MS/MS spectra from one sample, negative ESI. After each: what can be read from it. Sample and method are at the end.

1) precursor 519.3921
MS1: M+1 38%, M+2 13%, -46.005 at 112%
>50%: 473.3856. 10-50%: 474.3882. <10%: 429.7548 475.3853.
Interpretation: Tentative composition C28H55O8-. A better scan would help confirm this. Confidence 0.80. Retention 11.0 min.
Peaks:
  m/z 473.3856 C27H53O6- (loss of CH2O2)

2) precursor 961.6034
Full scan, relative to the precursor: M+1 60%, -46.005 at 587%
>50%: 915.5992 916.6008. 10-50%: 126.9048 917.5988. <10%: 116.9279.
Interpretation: Tentative composition C50H90O15P-. Confidence 0.59. Retention 11.0 min.
Peaks:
  m/z 915.5992 C49H88O13P- (loss of CH2O2)

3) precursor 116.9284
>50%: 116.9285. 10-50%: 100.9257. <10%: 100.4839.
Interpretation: Likely inorganic or metal-containing ion. A better scan would help confirm this. Confidence 0.78. Retention 10.9 min.

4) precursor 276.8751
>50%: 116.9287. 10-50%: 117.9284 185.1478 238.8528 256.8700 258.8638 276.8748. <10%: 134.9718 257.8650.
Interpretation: Likely inorganic or metal-containing ion. Confidence 0.80. Retention 11.7 min.

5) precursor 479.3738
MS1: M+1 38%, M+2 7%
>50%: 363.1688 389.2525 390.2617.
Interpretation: Tentative composition C29H51O5-. A better scan would help confirm this. Much of the strong signal is not assigned to this ion. Retention 11.0 min.

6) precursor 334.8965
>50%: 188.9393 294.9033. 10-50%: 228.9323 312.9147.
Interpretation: Likely inorganic or metal-containing ion. Confidence 0.80. Retention 12.0 min.

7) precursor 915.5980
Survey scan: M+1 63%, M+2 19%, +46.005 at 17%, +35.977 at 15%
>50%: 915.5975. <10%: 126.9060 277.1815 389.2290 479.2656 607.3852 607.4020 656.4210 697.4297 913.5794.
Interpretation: C56H83O10-; most likely C56H84O10 as [M-H]-. No structure assigned. A better scan would help confirm this. Confidence 0.77. Retention 11.0 min.
Peaks:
  m/z 915.5975 C56H83O10- (precursor)
  m/z 697.4297 C41H61O9-
  m/z 607.4020 C38H55O6-
  m/z 607.3852 C34H55O9-
  m/z 479.2656 C26H39O8-
  m/z 389.2290 C30H29-
  m/z 277.1815 C17H25O3-
Possible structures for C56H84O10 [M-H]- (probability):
  38% CC(C)(C)c1cc(CCC(=O)OCC(CO)(COC(=O)CCc2cc(C(C)(C)C)c(O)c(C(C)(C)C)c2)COC(=O)CCc2cc(C(C)(C)C)c(O)c(C(C)(C)C)c2)cc(C(C)(C)C)c1O
  62% none of these

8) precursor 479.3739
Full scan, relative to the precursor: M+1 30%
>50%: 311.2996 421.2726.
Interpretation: Tentative composition C29H51O5-. A better scan would help confirm this. Much of the strong signal is not assigned to this ion. Retention 11.0 min.

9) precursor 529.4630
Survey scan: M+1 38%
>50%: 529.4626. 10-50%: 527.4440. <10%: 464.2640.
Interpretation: The ion is C35H61O3-. A better scan would help confirm this. Retention 11.1 min.

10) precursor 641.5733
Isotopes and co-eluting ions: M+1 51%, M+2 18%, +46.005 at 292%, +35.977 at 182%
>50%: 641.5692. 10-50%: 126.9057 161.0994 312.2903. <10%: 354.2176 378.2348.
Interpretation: Tentative composition C39H77O6-. A better scan would help confirm this. Retention 10.9 min.

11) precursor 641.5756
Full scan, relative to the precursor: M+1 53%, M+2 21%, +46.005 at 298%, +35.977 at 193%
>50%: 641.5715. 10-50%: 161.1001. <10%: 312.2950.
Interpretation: Tentative composition C39H77O6-. A better scan would help confirm this. Retention 10.9 min.

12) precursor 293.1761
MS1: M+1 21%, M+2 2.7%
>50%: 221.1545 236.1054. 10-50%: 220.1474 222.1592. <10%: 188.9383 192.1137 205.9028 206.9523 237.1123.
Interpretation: [M-H]- of C17H26O4; a weak lead is CC(C)(C)C1=CC(O)(CCC(=O)O)C=C(C(C)(C)C)C1=O or something close to it. Confidence 0.51. Retention 13.7 min.
Peaks:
  m/z 236.1054 C13H16O4-•
  m/z 221.1545 C14H21O2- (loss of C3H4O2)
  m/z 220.1474 C14H20O2-•
Possible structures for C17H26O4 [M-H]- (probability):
  34% CC(C)(C)C1=CC(O)(CCC(=O)O)C=C(C(C)(C)C)C1=O
  10% 2-(3,5-ditert-butyl-4-hydroxyphenoxy)propanoic acid, CC(Oc1cc(C(C)(C)C)c(O)c(C(C)(C)C)c1)C(=O)O
  56% none of these

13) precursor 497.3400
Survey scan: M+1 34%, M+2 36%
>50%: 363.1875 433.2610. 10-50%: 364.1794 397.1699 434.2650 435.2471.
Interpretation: Tentative composition C29H50ClO4-. Another ion of the same compound would help confirm this. Much of the strong signal is not assigned to this ion. Retention 11.4 min.

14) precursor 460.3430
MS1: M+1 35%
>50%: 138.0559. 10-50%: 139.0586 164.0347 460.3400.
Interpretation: Tentative composition C28H46NO4-. Confidence 0.54. Retention 11.3 min.
Peaks:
  m/z 460.3400 C28H46NO4- (precursor)
  m/z 164.0347 C8H6NO3-
  m/z 138.0559 C7H8NO2-
Possible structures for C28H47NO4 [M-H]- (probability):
  45% CC(=CCOC(=O)CCC1=C(C)C(O)=NC1=O)CCCC(C)CCCC(C)CCCC(C)C
  55% none of these

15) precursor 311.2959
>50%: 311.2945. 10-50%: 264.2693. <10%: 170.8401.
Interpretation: The ion is C20H39O2-. A better scan would help confirm this. Retention 11.0 min.

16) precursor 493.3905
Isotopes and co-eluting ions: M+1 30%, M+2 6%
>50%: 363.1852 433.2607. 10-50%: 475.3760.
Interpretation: Tentative composition C30H53O5-. Another ion of the same compound would help confirm this. Much of the strong signal is not assigned to this ion. Retention 11.1 min.

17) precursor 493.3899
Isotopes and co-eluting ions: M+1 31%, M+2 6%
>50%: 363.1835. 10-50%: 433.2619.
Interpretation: Tentative composition C30H53O5-. Another ion of the same compound would help confirm this. Much of the strong signal is not assigned to this ion. Retention 11.0 min.

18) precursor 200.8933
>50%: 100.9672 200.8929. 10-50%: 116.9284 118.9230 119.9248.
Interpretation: Likely inorganic or metal-containing ion. A better scan would help confirm this. Confidence 0.78. Retention 11.7 min.

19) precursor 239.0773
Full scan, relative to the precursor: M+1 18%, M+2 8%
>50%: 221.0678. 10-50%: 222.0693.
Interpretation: C8H15O8-; most likely C8H16O8 as [M-H]-. No structure assigned. A better scan would help confirm this. Confidence 0.78. Retention 13.7 min.
Peaks:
  m/z 221.0678 C8H13O7- (loss of H2O)

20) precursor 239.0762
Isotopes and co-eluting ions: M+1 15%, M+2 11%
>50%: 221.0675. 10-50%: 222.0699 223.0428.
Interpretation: Tentative composition C8H15O8-. Confidence 0.53. Retention 10.9 min.
Peaks:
  m/z 221.0675 C8H13O7- (loss of H2O)

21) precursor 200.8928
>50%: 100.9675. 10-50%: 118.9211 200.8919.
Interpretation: Likely inorganic or metal-containing ion. A better scan would help confirm this. Confidence 0.78. Retention 11.6 min.

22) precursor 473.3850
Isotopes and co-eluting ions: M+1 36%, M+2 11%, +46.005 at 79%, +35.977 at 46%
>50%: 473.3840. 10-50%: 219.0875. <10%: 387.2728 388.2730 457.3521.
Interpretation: Tentative composition C27H53O6-. Another ion of the same compound would help confirm this. Confidence 0.59. Retention 10.9 min.
Peaks:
  m/z 473.3840 C27H53O6- (precursor)
  m/z 457.3521 C26H49O6- (loss of CH4)
  m/z 219.0875 C9H15O6-

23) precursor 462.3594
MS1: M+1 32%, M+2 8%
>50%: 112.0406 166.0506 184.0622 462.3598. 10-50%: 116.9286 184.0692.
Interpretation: Tentative composition C28H48NO4-. Confidence 0.57. Retention 10.9 min.
Peaks:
  m/z 462.3598 C28H48NO4- (precursor)
  m/z 184.0622 C8H10NO4-
  m/z 166.0506 C8H8NO3-
  m/z 112.0406 C5H6NO2-

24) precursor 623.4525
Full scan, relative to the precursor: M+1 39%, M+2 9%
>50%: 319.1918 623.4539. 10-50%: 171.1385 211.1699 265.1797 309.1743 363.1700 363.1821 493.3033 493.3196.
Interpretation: Tentative composition C36H63O8-. A better scan would help confirm this. Retention 11.1 min.

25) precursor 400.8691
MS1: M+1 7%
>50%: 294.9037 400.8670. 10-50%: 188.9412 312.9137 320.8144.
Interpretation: Likely inorganic or metal-containing ion. Confidence 0.80. Retention 12.1 min.

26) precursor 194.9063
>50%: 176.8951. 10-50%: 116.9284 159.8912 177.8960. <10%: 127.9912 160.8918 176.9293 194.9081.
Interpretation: Likely inorganic or metal-containing ion. Confidence 0.80. Retention 12.0 min.

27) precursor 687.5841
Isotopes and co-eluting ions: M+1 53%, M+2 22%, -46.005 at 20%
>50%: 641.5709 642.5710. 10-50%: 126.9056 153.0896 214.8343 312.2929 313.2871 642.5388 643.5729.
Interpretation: Likely inorganic or metal-containing ion. Confidence 0.80. Retention 11.1 min.

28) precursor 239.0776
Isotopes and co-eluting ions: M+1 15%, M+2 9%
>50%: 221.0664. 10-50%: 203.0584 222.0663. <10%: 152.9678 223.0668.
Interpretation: C8H15O8-; most likely C8H16O8 as [M-H]-. No structure assigned. A better scan would help confirm this. Confidence 0.78. Retention 13.7 min.
Peaks:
  m/z 221.0664 C8H13O7- (loss of H2O)
  m/z 152.9678 C2HO8- (loss of C6H14)

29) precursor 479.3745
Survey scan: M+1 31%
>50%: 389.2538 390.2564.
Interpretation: Tentative composition C29H51O5-. A better scan would help confirm this. Much of the strong signal is not assigned to this ion. Retention 11.0 min.

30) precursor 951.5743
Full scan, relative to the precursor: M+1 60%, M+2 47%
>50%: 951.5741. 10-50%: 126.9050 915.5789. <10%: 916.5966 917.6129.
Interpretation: Tentative composition C56H84ClO10-. Another ion of the same compound would help confirm this. Retention 11.0 min.

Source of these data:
Sample origin: Asparagopsis taxiformis
Mass spectrometer: Bruker timsTOF
Time: Spring
Material: gametophyte thalli
Sampling year: 2023
This injection: site: Shikmona
Project: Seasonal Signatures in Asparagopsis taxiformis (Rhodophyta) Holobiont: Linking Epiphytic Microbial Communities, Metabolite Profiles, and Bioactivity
